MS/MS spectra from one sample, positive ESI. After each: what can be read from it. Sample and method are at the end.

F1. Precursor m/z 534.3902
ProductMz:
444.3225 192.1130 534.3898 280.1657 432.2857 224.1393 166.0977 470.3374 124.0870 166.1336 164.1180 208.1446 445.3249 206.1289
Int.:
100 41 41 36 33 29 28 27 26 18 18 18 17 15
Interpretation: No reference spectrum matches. No confident formula. Small ions: 166.1336 C9H16N3+, 166.0977 C8H12N3O+, 124.0870 C6H10N3+. Eluted at 5.3 min.

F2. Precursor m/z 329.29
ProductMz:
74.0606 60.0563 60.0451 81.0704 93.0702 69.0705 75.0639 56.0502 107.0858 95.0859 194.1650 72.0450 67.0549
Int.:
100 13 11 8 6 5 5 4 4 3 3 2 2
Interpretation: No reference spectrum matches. No confident formula. Small ions: 81.0704 C6H9+, 74.0606 C3H8NO+, 60.0451 C2H6NO+. Eluted at 5.2 min.

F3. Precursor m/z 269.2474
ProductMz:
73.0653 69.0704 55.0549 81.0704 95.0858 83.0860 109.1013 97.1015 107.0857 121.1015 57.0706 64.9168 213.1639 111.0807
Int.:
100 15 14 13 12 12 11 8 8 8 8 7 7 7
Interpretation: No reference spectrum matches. No confident formula. Small ions: 73.0653 C4H9O+, 69.0704 C5H9+, 55.0549 C4H7+. Eluted at 4.8 min.

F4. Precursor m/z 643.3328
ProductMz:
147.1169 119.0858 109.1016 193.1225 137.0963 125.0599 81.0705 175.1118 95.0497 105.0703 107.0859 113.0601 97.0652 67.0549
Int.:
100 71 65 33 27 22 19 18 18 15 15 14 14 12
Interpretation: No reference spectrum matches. No confident formula. Small ions: 147.1169 C11H15+, 119.0858 C9H11+, 109.1016 C8H13+. Eluted at 5.4 min.

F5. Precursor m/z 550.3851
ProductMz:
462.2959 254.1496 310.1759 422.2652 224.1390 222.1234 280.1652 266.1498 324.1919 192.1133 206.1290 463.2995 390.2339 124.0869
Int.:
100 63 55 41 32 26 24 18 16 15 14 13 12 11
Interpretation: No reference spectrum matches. No confident formula. Small ions: 124.0869 C6H10N3+. Eluted at 5.3 min.

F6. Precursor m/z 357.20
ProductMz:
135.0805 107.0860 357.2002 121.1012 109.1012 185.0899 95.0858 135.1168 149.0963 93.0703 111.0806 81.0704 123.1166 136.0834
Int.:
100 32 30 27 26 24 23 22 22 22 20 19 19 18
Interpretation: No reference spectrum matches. No confident formula. Small ions: 135.0805 C9H11O+, 109.1012 C8H13+, 107.0860 C8H11+. Eluted at 5.2 min.

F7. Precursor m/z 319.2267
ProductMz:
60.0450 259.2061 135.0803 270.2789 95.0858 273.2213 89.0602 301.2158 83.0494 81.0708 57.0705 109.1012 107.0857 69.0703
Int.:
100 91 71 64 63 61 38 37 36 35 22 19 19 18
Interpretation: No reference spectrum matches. No confident formula. Small ions: 95.0858 C7H11+, 89.0602 C4H9O2+, 60.0450 C2H6NO+. Eluted at 5.1 min.

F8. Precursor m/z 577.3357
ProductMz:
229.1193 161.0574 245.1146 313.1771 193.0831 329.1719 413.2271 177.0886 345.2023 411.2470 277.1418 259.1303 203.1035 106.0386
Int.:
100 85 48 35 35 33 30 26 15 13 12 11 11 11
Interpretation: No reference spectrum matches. No confident formula. Eluted at 4.8 min.

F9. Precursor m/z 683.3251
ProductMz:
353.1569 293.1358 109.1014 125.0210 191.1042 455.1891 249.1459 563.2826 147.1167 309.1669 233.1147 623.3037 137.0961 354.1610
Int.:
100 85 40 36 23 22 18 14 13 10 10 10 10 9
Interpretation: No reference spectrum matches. No confident formula. Small ions: 147.1167 C11H15+, 109.1014 C8H13+. Eluted at 5.4 min.

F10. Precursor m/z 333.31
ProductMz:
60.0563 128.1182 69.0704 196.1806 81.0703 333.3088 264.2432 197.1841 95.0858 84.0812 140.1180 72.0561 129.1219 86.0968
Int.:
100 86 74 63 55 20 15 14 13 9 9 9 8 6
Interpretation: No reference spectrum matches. No confident formula. Small ions: 128.1182 C6H14N3+, 81.0703 C6H9+, 69.0704 C5H9+. Eluted at 5.2 min.

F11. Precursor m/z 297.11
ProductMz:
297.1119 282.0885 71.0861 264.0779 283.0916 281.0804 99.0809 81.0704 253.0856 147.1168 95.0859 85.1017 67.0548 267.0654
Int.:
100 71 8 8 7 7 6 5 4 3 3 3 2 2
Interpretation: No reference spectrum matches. No confident formula. Small ions: 99.0809 C6H11O+, 81.0704 C6H9+, 71.0861 C5H11+. Eluted at 4.9 min.

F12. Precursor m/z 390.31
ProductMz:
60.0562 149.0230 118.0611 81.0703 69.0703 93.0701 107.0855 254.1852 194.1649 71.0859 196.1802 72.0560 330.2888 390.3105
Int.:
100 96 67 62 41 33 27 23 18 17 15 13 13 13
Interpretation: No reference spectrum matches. No confident formula. Small ions: 93.0701 C7H9+, 81.0703 C6H9+, 69.0703 C5H9+. Eluted at 5.0 min.

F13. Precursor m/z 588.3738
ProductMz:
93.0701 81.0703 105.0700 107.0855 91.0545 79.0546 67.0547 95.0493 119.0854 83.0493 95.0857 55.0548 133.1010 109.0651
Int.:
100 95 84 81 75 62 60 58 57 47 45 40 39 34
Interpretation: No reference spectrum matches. No confident formula. Small ions: 105.0700 C8H9+, 93.0701 C7H9+, 81.0703 C6H9+. Eluted at 4.9 min.

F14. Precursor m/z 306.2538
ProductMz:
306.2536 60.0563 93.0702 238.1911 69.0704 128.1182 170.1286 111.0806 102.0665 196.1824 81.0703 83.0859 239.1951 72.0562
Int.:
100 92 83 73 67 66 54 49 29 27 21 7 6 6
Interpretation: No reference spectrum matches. No confident formula. Small ions: 128.1182 C6H14N3+, 93.0702 C7H9+, 69.0704 C5H9+. Eluted at 5.2 min.

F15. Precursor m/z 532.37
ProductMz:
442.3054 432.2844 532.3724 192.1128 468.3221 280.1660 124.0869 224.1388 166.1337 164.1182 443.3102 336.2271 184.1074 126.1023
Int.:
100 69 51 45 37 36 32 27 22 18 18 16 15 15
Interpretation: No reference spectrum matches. No confident formula. Small ions: 166.1337 C9H16N3+, 164.1182 C9H14N3+, 124.0869 C6H10N3+. Eluted at 5.0 min.

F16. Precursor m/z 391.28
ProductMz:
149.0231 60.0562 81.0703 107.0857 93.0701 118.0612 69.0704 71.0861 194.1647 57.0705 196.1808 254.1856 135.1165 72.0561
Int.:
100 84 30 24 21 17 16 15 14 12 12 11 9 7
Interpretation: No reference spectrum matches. No confident formula. Small ions: 107.0857 C8H11+, 93.0701 C7H9+, 81.0703 C6H9+. Eluted at 5.0 min.

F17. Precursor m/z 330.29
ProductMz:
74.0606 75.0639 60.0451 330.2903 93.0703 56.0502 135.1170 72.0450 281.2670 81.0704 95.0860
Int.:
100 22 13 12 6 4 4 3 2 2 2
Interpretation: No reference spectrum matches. No confident formula. Small ions: 93.0703 C7H9+, 74.0606 C3H8NO+, 60.0451 C2H6NO+. Eluted at 5.2 min.

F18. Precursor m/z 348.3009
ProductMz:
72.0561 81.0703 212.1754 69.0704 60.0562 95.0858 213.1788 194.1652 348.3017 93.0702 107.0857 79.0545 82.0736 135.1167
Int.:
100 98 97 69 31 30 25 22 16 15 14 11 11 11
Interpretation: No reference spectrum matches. No confident formula. Small ions: 95.0858 C7H11+, 81.0703 C6H9+, 69.0704 C5H9+. Eluted at 5.1 min.

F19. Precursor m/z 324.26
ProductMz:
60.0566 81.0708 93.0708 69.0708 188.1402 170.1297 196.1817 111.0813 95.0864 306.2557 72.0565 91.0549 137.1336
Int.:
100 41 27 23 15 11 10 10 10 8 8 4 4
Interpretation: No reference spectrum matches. No confident formula. Small ions: 111.0813 C7H11O+, 95.0864 C7H11+, 93.0708 C7H9+. Eluted at 5.4 min.

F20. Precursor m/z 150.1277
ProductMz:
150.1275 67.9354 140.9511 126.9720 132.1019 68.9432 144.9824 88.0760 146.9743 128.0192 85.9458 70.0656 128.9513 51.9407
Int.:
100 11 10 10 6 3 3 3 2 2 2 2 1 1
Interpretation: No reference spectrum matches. No confident formula. Small ions: 70.0656 C4H8N+. Eluted at 5.0 min.

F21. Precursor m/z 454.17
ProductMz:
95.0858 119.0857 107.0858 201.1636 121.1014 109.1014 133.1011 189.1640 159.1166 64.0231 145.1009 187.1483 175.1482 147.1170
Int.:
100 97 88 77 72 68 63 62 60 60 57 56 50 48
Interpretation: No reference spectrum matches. No confident formula. Small ions: 119.0857 C9H11+, 107.0858 C8H11+, 95.0858 C7H11+. Eluted at 4.9 min.

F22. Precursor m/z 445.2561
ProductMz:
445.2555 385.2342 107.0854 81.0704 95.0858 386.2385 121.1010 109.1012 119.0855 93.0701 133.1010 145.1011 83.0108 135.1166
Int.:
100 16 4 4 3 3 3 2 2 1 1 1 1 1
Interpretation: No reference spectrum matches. No confident formula. Small ions: 107.0854 C8H11+, 95.0858 C7H11+, 81.0704 C6H9+. Eluted at 5.2 min.

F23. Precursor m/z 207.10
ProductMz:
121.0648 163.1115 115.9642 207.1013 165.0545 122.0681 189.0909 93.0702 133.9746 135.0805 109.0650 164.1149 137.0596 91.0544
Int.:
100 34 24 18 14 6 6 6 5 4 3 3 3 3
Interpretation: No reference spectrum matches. No confident formula. Small ions: 121.0648 C8H9O+, 93.0702 C7H9+. Eluted at 5.1 min.

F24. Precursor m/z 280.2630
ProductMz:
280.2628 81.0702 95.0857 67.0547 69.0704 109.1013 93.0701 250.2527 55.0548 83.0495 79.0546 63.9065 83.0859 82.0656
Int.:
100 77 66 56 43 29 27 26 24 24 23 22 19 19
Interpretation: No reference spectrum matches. No confident formula. Small ions: 95.0857 C7H11+, 81.0702 C6H9+, 67.0547 C5H7+. Eluted at 4.9 min.

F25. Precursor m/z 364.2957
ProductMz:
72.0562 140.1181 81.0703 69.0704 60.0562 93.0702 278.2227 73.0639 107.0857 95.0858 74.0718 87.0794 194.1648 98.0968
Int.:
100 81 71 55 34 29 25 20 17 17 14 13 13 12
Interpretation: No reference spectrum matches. No confident formula. Small ions: 140.1181 C7H14N3+, 81.0703 C6H9+, 69.0704 C5H9+. Eluted at 5.0 min.

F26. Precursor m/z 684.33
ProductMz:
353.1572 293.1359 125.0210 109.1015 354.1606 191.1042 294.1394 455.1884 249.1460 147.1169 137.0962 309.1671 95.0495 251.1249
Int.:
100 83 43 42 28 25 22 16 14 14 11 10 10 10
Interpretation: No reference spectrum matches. No confident formula. Small ions: 147.1169 C11H15+, 137.0962 C9H13O+, 109.1015 C8H13+. Eluted at 5.4 min.

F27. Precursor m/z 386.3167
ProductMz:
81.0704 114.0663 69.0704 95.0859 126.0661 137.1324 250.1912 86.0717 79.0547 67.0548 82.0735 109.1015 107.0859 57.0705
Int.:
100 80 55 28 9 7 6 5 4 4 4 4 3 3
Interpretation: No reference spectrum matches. No confident formula. Small ions: 114.0663 C4H8N3O+, 81.0704 C6H9+, 69.0704 C5H9+. Eluted at 5.4 min.

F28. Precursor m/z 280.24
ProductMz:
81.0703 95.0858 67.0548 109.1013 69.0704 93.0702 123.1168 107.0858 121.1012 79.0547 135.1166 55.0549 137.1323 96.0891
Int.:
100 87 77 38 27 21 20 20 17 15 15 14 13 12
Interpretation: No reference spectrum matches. No confident formula. Small ions: 95.0858 C7H11+, 81.0703 C6H9+, 67.0548 C5H7+. Eluted at 5.0 min.

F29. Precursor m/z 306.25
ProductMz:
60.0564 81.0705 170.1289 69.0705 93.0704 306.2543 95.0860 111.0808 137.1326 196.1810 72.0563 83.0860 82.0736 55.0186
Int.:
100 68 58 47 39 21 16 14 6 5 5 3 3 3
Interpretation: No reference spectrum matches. No confident formula. Small ions: 170.1289 C8H16N3O+, 81.0705 C6H9+, 69.0705 C5H9+. Eluted at 5.4 min.

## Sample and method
Species: Euphorbiaceae
Instrument: Q-Exactive Plus
Preparation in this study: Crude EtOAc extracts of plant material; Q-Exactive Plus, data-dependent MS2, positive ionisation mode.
Method: Q-Exactive Plus, ddMS2, positive mode
Material: plant crude extract
Setting: New Caledonia
Extract: ethyl acetate
Data set: New Caledonian Euphorbiaceae part1
Keywords: euphorbiaceae, new-caledonia
